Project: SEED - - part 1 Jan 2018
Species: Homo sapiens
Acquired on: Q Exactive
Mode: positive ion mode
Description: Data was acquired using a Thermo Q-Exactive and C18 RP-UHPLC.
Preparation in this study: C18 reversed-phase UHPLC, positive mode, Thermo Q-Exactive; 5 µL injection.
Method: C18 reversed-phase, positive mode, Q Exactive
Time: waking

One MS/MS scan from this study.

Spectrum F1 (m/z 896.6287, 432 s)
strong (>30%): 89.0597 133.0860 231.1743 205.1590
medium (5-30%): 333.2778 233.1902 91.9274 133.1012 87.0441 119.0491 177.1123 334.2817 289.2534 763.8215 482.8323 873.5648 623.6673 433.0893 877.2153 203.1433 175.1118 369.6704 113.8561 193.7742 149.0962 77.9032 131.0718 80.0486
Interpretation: Low-mass fragments fit 149.0962 C10H13O+, 133.1012 C10H13+, 133.0860 C6H13O3+, 89.0597 C4H9O2+, 87.0441 C4H7O2+, 80.0486 C5H6N+. Commonly read as 133.0860 (polyethylene glycol unit), 89.0597 (polyethylene glycol unit), though other structures fit.
